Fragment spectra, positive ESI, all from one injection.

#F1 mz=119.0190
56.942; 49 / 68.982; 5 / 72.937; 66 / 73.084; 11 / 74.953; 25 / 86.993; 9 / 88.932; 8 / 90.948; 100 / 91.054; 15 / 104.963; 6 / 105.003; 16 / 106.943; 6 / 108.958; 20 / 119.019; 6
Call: Likely inorganic or metal-containing ion. RT = 63 s

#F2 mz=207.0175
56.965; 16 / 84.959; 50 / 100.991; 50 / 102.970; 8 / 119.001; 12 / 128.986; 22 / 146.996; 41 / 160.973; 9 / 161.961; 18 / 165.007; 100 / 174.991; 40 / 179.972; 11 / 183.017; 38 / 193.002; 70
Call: Likely calcium adduct ion: CaC6H10NO3Na+. RT = 62 s

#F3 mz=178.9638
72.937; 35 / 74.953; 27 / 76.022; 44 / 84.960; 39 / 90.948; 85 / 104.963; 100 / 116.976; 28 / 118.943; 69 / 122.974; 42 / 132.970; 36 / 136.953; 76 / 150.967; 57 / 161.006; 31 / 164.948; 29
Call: Likely inorganic or metal-containing ion. RT = 64 s

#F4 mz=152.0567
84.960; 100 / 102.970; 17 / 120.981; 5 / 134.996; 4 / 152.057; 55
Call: Best ion formula, uncertain: C5H6N5O+. This spectrum alone may not be enough to confirm it. Some main peaks are unassigned, so the spectrum may be mixed. RT = 61 s

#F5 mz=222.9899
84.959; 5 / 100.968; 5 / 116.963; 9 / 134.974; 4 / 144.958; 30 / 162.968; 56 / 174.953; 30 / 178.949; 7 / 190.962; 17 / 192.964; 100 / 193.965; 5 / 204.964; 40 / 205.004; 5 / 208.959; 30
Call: Likely inorganic or metal-containing ion. RT = 64 s

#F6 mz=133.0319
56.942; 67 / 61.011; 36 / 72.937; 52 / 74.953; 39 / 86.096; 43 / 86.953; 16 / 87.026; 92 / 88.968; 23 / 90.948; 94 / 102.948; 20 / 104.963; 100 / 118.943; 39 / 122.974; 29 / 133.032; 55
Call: Losses from the precursor: CH2O2 to 87.026. Formula: undetermined. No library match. RT = 64 s

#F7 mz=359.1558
70.065; 85 C4H8N+ / 101.071; 17 C4H9N2O+ / 125.071; 13 C6H9N2O+ / 130.050; 49 C5H8NO3+ / 147.076; 88 C5H11N2O3+ / 167.082; 13 C8H11N2O2+ / 185.092; 89 C8H13N2O3+ / 196.060; 12 C9H10NO4+ / 213.087; 48 C9H13N2O4+ / 244.129; 100 C10H18N3O4+ / 282.110; 14 / 324.121; 30 / 341.143; 13 / 359.155; 65 C14H23N4O7+ precursor
Call: Tentatively Asp-Pro-Gln, NC(=O)CCC(NC(=O)C1CCCN1C(=O)C(N)CC(=O)O)C(=O)O or a related isomer (C14H22N4O7, [M+H]+). Class: Polypeptides. RT = 63 s.
Possible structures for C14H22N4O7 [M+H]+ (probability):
- Asp-Pro-Gln, NC(=O)CCC(NC(=O)C1CCCN1C(=O)C(N)CC(=O)O)C(=O)O (64%)
- something else (36%)

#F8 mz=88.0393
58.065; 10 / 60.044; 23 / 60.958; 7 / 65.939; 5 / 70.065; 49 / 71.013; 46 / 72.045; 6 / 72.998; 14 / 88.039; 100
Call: The ion is C3H6NO2+. Possibly formed in the source. RT = 62 s

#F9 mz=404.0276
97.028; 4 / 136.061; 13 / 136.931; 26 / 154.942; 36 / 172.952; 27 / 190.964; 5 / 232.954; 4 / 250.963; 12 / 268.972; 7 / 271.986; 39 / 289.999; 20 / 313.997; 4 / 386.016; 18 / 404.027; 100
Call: Likely inorganic or metal-containing ion. RT = 61 s

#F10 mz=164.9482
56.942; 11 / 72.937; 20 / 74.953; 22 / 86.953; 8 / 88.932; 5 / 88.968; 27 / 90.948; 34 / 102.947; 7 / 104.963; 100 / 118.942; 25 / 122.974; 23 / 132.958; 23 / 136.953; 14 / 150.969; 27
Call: Likely iron adduct ion: FeC2H5O5+. RT = 65 s

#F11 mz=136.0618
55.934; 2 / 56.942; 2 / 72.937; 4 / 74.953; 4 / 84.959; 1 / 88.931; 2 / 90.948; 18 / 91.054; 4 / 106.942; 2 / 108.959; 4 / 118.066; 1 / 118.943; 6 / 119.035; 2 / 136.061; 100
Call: Likely inorganic or metal-containing ion. RT = 63 s

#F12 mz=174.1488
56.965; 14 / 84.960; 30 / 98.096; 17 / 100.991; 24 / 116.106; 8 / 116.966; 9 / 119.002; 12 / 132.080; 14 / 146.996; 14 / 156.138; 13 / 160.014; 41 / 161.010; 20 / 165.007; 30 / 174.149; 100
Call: The ion is C9H20NO2+. Some main peaks are unassigned, so the spectrum may be mixed. RT = 62 s

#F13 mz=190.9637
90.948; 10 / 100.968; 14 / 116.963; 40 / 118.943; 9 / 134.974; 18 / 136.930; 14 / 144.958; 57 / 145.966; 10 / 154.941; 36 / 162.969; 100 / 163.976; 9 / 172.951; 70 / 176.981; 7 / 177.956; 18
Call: Likely inorganic or metal-containing ion. RT = 64 s

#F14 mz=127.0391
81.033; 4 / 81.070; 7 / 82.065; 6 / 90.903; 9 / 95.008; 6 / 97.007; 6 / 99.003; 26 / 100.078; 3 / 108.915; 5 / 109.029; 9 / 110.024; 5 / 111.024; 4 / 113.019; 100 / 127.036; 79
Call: Formula: undetermined. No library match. RT = 66 s

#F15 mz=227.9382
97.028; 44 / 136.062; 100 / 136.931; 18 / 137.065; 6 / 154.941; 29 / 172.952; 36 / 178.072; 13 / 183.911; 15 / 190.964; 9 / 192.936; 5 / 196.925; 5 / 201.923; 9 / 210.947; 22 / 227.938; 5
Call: Likely inorganic or metal-containing ion. RT = 59 s

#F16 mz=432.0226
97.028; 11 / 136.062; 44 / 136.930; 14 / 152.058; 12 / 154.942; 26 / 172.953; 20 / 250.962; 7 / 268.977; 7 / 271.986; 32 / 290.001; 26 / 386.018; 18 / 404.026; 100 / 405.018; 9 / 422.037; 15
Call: Formula: undetermined. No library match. RT = 61 s

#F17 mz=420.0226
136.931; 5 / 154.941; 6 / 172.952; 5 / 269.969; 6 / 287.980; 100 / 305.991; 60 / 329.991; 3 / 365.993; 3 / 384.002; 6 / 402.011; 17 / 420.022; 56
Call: Losses from the precursor: H2O to 402.011, C5H8O4 to 287.980. Tentative formulas, best first: C12H17NNaO10P2+ 0.26. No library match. RT = 64 s

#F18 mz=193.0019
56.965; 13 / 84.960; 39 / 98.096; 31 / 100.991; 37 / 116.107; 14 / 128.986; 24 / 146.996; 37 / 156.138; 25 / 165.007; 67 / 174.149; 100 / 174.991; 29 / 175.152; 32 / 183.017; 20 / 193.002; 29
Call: Likely calcium adduct ion: CaC4H9O6+. RT = 62 s

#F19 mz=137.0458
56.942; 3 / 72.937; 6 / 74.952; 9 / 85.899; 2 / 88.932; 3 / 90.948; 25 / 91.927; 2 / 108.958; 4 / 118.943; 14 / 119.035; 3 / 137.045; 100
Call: Best ion formula, uncertain: C5H5N4O+. RT = 63 s

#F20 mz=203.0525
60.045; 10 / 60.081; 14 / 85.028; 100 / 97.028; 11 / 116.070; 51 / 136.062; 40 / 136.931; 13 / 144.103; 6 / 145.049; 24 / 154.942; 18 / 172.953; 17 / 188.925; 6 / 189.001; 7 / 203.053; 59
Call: Likely formula C6H12O6 ([M+Na]+, ion C6H12NaO6+). RT = 59 s

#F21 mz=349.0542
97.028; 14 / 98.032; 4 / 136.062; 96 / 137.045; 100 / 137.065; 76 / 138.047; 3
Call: Formula: undetermined. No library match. RT = 64 s

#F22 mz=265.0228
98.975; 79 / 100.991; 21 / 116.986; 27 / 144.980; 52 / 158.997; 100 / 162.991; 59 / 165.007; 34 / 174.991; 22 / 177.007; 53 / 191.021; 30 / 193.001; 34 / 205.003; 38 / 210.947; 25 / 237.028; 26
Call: Likely calcium adduct ion: CaC7H13O8+. RT = 63 s

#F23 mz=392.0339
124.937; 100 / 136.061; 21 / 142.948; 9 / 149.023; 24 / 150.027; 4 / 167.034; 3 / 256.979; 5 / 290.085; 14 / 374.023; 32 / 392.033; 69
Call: Losses from the precursor: H2O to 374.023. Formula: undetermined. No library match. RT = 60 s

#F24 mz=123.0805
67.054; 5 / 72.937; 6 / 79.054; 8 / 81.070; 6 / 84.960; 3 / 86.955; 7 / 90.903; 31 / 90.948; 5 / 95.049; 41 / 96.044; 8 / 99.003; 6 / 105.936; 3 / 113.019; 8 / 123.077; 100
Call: Losses from the precursor: C2H4 to 95.049, C2H2O to 81.070. Formula: undetermined. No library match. RT = 59 s

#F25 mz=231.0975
70.065; 17 C4H8N+ / 88.039; 28 C3H6NO2+ / 116.070; 100 C5H10NO2+ / 125.071; 8 C6H9N2O+ / 144.997; 4 / 171.015; 4 / 171.076; 35 C7H11N2O3+ (C2H4O2 lost) / 185.092; 6 C8H13N2O3+ (CH2O2 lost) / 188.924; 6 / 195.076; 5 C9H11N2O3+ (2 H2O lost) / 196.060; 70 C9H10NO4+ (H2O + NH3 lost) / 213.086; 24 C9H13N2O4+ (H2O lost) / 214.069; 6 / 231.097; 39 C9H15N2O5+ precursor
Call: Likely Aspartyl-proline, NC(CC(=O)O)C(=O)N1CCCC1C(=O)O or a close isomer (C9H14N2O5, [M+H]+). Class: Carboxylic acids and derivatives. RT = 64 s.
Possible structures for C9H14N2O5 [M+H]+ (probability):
- Aspartyl-proline, NC(CC(=O)O)C(=O)N1CCCC1C(=O)O (71%)
- something else (29%)

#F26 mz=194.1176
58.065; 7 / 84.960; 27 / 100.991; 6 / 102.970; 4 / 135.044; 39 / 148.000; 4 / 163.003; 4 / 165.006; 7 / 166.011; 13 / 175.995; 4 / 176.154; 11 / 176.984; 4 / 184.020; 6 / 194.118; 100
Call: Likely formula C11H15NO2 ([M+H]+, ion C11H16NO2+). RT = 63 s

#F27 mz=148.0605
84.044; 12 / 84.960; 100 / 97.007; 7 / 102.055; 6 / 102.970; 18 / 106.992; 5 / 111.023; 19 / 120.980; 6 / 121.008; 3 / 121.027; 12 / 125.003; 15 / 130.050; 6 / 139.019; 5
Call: The ion is C5H10NO4+. Some main peaks are unassigned, so the spectrum may be mixed. RT = 62 s

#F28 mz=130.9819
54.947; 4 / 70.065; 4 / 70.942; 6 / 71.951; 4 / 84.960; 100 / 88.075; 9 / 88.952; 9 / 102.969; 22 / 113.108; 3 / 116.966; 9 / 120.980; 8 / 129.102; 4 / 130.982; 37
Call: Likely inorganic or metal-containing ion. RT = 63 s

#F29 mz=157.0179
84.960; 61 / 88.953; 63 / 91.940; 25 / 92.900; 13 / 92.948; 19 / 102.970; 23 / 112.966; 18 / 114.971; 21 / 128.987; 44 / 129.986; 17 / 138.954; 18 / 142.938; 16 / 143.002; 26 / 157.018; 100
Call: Likely inorganic or metal-containing ion. RT = 65 s

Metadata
Organism: Mus musculus
Acquired on: Q Exactive HF
Material: pancreatic islets
Title: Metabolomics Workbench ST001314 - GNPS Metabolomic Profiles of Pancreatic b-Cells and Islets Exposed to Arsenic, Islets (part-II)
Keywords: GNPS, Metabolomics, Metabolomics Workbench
